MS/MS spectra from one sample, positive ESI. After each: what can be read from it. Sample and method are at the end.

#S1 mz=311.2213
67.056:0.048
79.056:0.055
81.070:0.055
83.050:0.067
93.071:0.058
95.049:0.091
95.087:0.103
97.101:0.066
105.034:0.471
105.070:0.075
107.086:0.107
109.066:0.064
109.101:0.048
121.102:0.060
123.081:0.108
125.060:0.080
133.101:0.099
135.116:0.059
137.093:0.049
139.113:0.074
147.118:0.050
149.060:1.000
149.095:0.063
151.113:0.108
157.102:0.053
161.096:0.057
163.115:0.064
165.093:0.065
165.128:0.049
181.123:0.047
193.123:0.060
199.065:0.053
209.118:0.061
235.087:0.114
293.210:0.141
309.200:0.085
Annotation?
Likely formula C18H30O4 ([M+H]+, ion C18H31O4+). Confidence 0.73. RT = 4.9 min.
Fragment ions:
m/z 67.056 C5H7+
m/z 81.070 C6H9+
m/z 83.050 C5H7O+
m/z 93.071 C7H9+
m/z 95.049 C6H7O+
m/z 95.087 C7H11+
m/z 97.101 C7H13+
m/z 105.034 C7H5O+
m/z 105.070 C8H9+
m/z 107.086 C8H11+
m/z 109.066 C7H9O+
m/z 109.101 C8H13+
m/z 121.102 C9H13+ (C9H18O4 lost)
m/z 123.081 C8H11O+ (C10H20O3 lost)
m/z 125.060 C7H9O2+ (C11H22O2 lost)
m/z 133.101 C10H13+ (C8H18O4 lost)
m/z 135.116 C10H15+ (C8H16O4 lost)
m/z 139.113 C9H15O+ (C9H16O3 lost)
m/z 147.118 C11H15+ (C7H16O4 lost)
m/z 149.060 C9H9O2+ (C9H22O2 lost)
m/z 149.095 C10H13O+ (C8H18O3 lost)
m/z 151.113 C10H15O+ (C8H16O3 lost)
m/z 157.102 C12H13+ (C6H18O4 lost)
m/z 161.096 C11H13O+ (C7H18O3 lost)
m/z 165.093 C10H13O2+ (C8H18O2 lost)
m/z 165.128 C11H17O+ (C7H14O3 lost)
m/z 181.123 C11H17O2+ (C7H14O2 lost)
m/z 193.123 C12H17O2+ (C6H14O2 lost)
m/z 209.118 C12H17O3+ (C6H14O lost)
m/z 293.210 C18H29O3+ (H2O lost)

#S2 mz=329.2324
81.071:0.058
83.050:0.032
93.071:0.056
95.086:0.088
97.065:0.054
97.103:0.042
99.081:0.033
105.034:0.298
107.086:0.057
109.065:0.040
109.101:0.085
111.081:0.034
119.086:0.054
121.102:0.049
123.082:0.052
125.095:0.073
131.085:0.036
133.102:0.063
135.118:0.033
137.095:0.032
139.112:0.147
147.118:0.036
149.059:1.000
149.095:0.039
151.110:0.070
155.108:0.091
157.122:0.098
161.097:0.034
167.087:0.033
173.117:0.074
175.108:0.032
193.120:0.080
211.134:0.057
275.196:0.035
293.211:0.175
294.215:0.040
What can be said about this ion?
Likely formula C18H32O5 ([M+H]+, ion C18H33O5+). Confidence 0.81. RT = 5.0 min.
Fragment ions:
m/z 81.071 C6H9+
m/z 93.071 C7H9+
m/z 95.086 C7H11+
m/z 97.065 C6H9O+
m/z 97.103 C7H13+
m/z 105.034 C7H5O+
m/z 107.086 C8H11+
m/z 109.101 C8H13+
m/z 119.086 C9H11+
m/z 121.102 C9H13+
m/z 123.082 C8H11O+
m/z 125.095 C8H13O+
m/z 133.102 C10H13+ (C8H20O5 lost)
m/z 139.112 C9H15O+ (C9H18O4 lost)
m/z 149.059 C9H9O2+ (C9H24O3 lost)
m/z 151.110 C10H15O+ (C8H18O4 lost)
m/z 155.108 C9H15O2+ (C9H18O3 lost)
m/z 157.122 C9H17O2+ (C9H16O3 lost)
m/z 173.117 C9H17O3+ (C9H16O2 lost)
m/z 211.134 C12H19O3+ (C6H14O2 lost)
m/z 293.211 C18H29O3+ (2 H2O lost)

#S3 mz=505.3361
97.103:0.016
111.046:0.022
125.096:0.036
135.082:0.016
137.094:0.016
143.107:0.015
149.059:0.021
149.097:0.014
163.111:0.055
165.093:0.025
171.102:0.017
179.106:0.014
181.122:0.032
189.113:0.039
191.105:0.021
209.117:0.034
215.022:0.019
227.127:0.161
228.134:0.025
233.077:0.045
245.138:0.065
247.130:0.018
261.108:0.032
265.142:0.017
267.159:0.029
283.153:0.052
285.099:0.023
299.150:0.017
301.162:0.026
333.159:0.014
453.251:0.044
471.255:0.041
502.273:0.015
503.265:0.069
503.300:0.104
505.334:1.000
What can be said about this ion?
Fragments with one fitting formula: 97.103 C7H13+. No formula scored well. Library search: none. RT = 5.0 min

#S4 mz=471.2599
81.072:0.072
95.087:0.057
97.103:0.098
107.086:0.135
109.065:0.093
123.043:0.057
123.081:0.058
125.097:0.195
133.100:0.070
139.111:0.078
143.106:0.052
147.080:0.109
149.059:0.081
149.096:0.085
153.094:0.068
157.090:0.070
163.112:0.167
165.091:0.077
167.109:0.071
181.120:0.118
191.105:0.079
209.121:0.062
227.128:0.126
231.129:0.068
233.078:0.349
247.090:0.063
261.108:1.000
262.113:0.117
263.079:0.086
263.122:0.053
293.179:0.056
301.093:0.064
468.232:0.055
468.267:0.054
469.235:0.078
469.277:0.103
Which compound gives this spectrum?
Fragments with one fitting formula: 107.086 C8H11+, 95.087 C7H11+. No formula scored well. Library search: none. RT = 5.0 min

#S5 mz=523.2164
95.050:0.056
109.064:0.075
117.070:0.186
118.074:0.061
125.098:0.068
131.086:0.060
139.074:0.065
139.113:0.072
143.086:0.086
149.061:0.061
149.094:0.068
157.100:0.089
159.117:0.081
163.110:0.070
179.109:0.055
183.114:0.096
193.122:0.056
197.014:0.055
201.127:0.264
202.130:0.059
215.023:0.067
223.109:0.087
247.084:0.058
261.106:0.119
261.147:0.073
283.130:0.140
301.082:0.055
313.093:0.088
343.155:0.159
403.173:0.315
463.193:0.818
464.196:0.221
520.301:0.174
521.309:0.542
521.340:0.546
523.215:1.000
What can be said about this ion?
Likely formula C24H36O11 ([M+Na]+, ion C24H36NaO11+). Confidence 0.72. RT = 5.0 min.
Fragment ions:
m/z 95.050 C6H7O+
m/z 125.098 C8H13O+
m/z 131.086 C10H11+
m/z 139.113 C9H15O+
m/z 143.086 C11H11+
m/z 149.061 C9H9O2+
m/z 149.094 C8H14NaO+
m/z 159.117 C12H15+
m/z 163.110 C9H16NaO+
m/z 179.109 C11H15O2+
m/z 223.109 C14H16NaO+
m/z 247.084 C10H15O7+
m/z 283.130 C16H20NaO3+
m/z 343.155 C18H24NaO5+ (C6H12O6 lost)
m/z 463.193 C22H32NaO9+ (C2H4O2 lost)
m/z 523.215 C24H36NaO11+ precursor

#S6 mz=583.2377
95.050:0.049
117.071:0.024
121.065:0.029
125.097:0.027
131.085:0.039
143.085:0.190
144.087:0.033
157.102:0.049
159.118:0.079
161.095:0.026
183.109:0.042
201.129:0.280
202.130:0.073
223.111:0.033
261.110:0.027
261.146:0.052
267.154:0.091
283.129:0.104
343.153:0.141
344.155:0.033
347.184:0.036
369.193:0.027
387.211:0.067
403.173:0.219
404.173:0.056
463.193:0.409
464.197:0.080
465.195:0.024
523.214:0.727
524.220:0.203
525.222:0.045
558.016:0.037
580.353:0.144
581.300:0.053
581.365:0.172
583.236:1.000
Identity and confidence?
Ion formula probably C26H40NaO13+. Confidence 0.58. RT = 5.0 min.
Fragment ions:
m/z 95.050 C6H7O+
m/z 121.065 C8H9O+
m/z 157.102 C12H13+
m/z 159.118 C12H15+
m/z 201.129 C14H17O+
m/z 283.129 C16H20NaO3+
m/z 343.153 C18H24NaO5+
m/z 387.211 C21H32NaO5+ (C5H8O8 lost)
m/z 403.173 C20H28NaO7+ (C6H12O6 lost)
m/z 523.214 C24H36NaO11+ (C2H4O2 lost)
m/z 583.236 C26H40NaO13+ precursor

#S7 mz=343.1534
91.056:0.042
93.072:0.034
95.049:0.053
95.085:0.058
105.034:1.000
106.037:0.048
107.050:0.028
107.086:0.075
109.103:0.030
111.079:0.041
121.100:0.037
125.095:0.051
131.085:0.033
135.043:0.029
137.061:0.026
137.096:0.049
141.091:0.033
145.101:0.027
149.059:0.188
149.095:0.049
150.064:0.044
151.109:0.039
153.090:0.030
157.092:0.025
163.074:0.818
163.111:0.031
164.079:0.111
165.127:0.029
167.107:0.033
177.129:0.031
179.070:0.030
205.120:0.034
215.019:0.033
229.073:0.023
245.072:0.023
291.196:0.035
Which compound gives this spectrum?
[M+H]+ of C20H22O5; best candidate, uncertain: Di(propylene glycol) dibenzoate, CC(COCC(C)OC(=O)c1ccccc1)OC(=O)c1ccccc1. Confidence 0.51. RT = 5.0 min.
Candidates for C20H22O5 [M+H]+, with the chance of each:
Di(propylene glycol) dibenzoate, CC(COCC(C)OC(=O)c1ccccc1)OC(=O)c1ccccc1 51%
other 49%
Fragment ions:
m/z 91.056 C7H7+
m/z 95.049 C6H7O+
m/z 95.085 C7H11+
m/z 105.034 C7H5O+
m/z 107.086 C8H11+
m/z 111.079 C7H11O+
m/z 125.095 C8H13O+
m/z 137.096 C9H13O+
m/z 149.059 C9H9O2+ (C11H14O3 lost)
m/z 149.095 C10H13O+ (C10H10O4 lost)
m/z 163.074 C10H11O2+ (C10H12O3 lost)

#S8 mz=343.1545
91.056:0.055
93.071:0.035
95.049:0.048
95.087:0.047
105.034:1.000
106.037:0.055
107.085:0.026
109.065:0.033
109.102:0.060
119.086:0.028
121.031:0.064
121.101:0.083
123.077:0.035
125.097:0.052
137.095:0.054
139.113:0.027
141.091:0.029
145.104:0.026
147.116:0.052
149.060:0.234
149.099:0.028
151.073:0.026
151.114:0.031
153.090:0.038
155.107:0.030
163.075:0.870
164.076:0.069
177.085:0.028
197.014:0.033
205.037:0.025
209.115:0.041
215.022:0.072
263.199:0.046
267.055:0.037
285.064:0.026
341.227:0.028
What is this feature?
Tentatively Di(propylene glycol) dibenzoate, CC(COCC(C)OC(=O)c1ccccc1)OC(=O)c1ccccc1 or a related isomer (C20H22O5, [M+H]+). Confidence 0.56. RT = 5.1 min.
Candidates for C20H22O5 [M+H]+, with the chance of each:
Di(propylene glycol) dibenzoate, CC(COCC(C)OC(=O)c1ccccc1)OC(=O)c1ccccc1 39%
3-(3-benzoyloxypropoxy)propyl benzoate, O=C(OCCCOCCCOC(=O)c1ccccc1)c1ccccc1 27%
2-(2-benzoyloxypropoxy)propyl benzoate, CC(COC(=O)c1ccccc1)OCC(C)OC(=O)c1ccccc1 11%
2-(1-benzoyloxypropan-2-yloxy)propyl benzoate, CC(COC(=O)c1ccccc1)OC(C)COC(=O)c1ccccc1 4%
other 19%
Fragment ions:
m/z 91.056 C7H7+
m/z 95.049 C6H7O+
m/z 95.087 C7H11+
m/z 105.034 C7H5O+
m/z 109.102 C8H13+
m/z 121.101 C9H13+
m/z 125.097 C8H13O+
m/z 137.095 C9H13O+
m/z 147.116 C11H15+ (C9H8O5 lost)
m/z 149.060 C9H9O2+ (C11H14O3 lost)
m/z 163.075 C10H11O2+ (C10H12O3 lost)

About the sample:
Sample origin: Homo sapiens
Mass spectrometer: maXis
Preparation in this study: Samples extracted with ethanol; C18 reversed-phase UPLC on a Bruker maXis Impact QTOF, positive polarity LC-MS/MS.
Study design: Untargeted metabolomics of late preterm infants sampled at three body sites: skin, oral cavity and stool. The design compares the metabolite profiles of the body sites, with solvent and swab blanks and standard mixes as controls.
Clinical group: healthy late preterm infant
Method: C18 RP-UPLC maXis Impact positive mode
Material: oral cavity swab
Tags: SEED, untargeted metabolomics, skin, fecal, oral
